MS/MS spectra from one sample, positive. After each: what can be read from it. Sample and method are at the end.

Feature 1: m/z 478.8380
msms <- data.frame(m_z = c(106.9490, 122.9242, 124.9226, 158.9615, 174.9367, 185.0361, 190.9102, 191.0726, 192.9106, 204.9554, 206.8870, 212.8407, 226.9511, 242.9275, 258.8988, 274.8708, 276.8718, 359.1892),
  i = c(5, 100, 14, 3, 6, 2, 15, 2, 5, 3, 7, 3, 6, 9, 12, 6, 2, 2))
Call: Reads as inorganic or metal-containing ion. (p = 0.80). Retention time: 78 s.

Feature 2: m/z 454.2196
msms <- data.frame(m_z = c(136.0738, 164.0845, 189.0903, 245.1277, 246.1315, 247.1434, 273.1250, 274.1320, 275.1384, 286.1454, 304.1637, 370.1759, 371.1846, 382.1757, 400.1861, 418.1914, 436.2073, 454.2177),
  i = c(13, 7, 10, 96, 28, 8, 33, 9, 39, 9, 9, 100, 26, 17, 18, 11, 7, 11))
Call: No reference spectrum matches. Tentative formulas, best first: C21H32N3O8+ (96% of fragment height). Mass differences fit 3 H2O to 400.1861. Retention time: 337 s.

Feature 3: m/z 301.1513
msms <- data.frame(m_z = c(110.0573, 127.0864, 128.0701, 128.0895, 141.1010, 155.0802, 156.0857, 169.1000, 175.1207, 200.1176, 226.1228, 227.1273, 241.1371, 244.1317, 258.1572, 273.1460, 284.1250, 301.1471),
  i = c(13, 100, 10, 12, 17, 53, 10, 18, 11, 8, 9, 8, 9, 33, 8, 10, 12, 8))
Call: Tentative composition C12H21N4O5+. This scan alone may not settle the call. (p = 0.68). Retention time: 143 s.
Peaks:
  127.0864 C6H11N2O+ (loss of C6H10N2O4)
  128.0701 C6H10NO2+ (loss of C6H11N3O3)
  141.1010 C7H13N2O+ (loss of C5H8N2O4)
  155.0802 C7H11N2O2+ (loss of C5H10N2O3)
  244.1317 C10H18N3O4+ (loss of C2H3NO)
  284.1250 C12H18N3O5+ (loss of NH3)
  301.1471 C12H21N4O5+ (precursor)

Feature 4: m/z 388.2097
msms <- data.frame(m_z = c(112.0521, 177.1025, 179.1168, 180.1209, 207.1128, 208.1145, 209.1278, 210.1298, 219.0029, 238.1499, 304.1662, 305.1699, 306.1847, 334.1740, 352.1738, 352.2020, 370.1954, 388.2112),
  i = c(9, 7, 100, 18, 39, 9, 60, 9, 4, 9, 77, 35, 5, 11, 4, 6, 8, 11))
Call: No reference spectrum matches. Tentative formulas, best first: C17H30N3O7+ (89% of fragment height). Retention time: 340 s.

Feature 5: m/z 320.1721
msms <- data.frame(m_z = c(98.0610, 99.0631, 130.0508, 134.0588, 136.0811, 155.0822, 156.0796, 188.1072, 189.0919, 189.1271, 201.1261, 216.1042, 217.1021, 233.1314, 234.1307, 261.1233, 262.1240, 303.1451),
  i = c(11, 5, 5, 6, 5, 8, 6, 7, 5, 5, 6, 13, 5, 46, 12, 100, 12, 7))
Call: [M+H]+ of C15H21N5O3; a weak lead is N=C(N)NCCCC1NC(=O)C(Cc2ccc(O)cc2)NC1=O or something close to it. (p = 0.63). Retention time: 392 s.
Peaks:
  98.0610 C5H8NO+
  130.0508 C5H8NO3+ (loss of C10H14N4)
  155.0822 C7H11N2O2+ (loss of C8H11N3O)
  156.0796 C11H10N+ (loss of C4H12N4O3)
  188.1072 C12H14NO+ (loss of C3H8N4O2)
  189.0919 C12H13O2+ (loss of C3H9N5O)
  216.1042 C13H14NO2+ (loss of C2H8N4O)
  261.1233 C14H17N2O3+ (loss of CH5N3)
  303.1451 C15H19N4O3+ (loss of NH3)
Possible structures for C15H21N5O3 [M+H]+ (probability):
  0.63 N=C(N)NCCCC1NC(=O)C(Cc2ccc(O)cc2)NC1=O
  0.37 something else

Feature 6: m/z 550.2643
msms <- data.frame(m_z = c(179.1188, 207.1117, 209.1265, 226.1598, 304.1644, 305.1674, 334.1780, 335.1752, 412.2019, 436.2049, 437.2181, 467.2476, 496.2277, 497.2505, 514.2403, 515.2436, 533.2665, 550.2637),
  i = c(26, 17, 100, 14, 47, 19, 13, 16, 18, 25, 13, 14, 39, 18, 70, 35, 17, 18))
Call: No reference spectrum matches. Formula: undetermined. Mass differences fit 2 H2O to 514.2403, C12H20O10 to 226.1598. Retention time: 254 s.

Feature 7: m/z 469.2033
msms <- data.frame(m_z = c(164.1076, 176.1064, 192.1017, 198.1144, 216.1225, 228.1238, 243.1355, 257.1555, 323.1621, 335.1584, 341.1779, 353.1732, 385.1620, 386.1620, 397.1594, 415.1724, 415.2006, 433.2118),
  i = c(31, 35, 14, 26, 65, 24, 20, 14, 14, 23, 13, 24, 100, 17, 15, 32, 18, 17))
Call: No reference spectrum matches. Tentative formulas, best first: C18H33N2O12+ (96% of fragment height). Mass differences fit 3 H2O to 415.1724. Retention time: 168 s.

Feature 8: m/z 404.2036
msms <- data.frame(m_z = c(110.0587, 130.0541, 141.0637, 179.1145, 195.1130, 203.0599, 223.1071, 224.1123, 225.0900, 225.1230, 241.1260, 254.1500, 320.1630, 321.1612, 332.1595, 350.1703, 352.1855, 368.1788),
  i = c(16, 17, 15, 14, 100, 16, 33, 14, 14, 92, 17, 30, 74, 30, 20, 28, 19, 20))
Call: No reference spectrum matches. Formula: undetermined. Mass differences fit 3 H2O to 350.1703. Retention time: 118 s.

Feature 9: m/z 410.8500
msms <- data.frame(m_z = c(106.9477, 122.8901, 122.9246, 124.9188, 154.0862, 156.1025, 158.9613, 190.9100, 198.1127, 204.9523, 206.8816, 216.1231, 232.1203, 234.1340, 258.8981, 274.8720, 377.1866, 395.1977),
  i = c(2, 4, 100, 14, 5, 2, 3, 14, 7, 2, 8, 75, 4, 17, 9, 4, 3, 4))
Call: Reads as inorganic or metal-containing ion. This scan alone may not settle the call. (p = 0.50). Retention time: 79 s.

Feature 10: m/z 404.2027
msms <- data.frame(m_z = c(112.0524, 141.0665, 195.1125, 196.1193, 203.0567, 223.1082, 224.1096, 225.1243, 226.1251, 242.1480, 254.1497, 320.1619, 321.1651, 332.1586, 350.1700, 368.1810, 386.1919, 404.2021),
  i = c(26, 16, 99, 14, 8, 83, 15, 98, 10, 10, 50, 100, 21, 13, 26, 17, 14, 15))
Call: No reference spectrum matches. Tentative formulas, best first: C17H30N3O8+ (100% of fragment height). Mass differences fit H2O to 386.1919, 2 H2O to 368.1810, 3 H2O to 350.1700, C6H10O5 to 242.1480. Retention time: 133 s.

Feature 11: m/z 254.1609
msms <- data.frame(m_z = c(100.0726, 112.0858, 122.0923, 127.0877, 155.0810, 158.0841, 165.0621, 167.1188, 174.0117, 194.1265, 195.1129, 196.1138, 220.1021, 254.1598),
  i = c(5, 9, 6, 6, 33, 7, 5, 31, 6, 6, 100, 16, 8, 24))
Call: [M+H]+ of C11H19N5O2; a weak lead is Verpacamide A, NC(N)=NCCCC1NC(=O)C2CCCN2C1=O or something close to it. This scan alone may not settle the call. (p = 0.54). Retention time: 436 s.
Peaks:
  112.0858 C5H10N3+ (loss of C6H10N2O2)
  122.0923 C3H12N3O2+ (loss of C8H8N2)
  127.0877 C6H11N2O+ (loss of C5H9N3O)
  155.0810 C7H11N2O2+ (loss of C4H9N3)
  167.1188 C9H15N2O+ (loss of C2H5N3O)
  195.1129 C10H15N2O2+ (loss of CH5N3)
  254.1598 C11H20N5O2+ (precursor)
Possible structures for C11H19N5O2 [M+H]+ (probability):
  0.54 Verpacamide A, NC(N)=NCCCC1NC(=O)C2CCCN2C1=O
  0.46 something else

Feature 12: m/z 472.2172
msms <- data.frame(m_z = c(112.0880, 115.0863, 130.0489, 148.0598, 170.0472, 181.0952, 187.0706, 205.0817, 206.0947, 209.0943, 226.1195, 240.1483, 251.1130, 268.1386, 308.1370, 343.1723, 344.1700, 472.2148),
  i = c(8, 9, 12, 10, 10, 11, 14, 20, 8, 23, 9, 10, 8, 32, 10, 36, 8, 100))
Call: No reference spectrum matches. Formula: undetermined. Mass differences fit C5H7NO3 to 343.1723. Low-mass fragments fit 115.0863 C5H11N2O+. Retention time: 269 s.

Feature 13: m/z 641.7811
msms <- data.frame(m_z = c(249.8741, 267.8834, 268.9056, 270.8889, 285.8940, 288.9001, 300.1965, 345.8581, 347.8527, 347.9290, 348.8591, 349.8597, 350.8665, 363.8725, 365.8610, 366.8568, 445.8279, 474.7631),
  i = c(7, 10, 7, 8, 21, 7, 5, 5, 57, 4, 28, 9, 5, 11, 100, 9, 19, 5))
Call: Reads as inorganic or metal-containing ion. This scan alone may not settle the call. (p = 0.78). Retention time: 279 s.

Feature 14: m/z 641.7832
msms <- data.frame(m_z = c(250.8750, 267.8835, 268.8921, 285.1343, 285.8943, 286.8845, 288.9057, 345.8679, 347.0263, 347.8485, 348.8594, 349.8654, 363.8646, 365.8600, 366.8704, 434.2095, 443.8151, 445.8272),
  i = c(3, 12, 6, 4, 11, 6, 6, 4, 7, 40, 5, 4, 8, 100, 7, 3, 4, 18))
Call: Reads as inorganic or metal-containing ion. (p = 0.80). Retention time: 277 s.

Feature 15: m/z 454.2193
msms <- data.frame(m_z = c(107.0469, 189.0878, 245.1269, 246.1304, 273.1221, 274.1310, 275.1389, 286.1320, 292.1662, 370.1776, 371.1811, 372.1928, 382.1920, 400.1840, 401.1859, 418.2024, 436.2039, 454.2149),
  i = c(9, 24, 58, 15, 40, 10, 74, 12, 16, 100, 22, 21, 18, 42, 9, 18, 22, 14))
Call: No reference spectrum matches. Formula: undetermined. Mass differences fit 3 H2O to 400.1840, C6H10O5 to 292.1662. Retention time: 330 s.

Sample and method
Study organism: Colostethus panamansis
Mass spectrometer: maXis
Sample metadata: extract: ethyl acetate; medium: R2A broth; setting: dorsal skin
Data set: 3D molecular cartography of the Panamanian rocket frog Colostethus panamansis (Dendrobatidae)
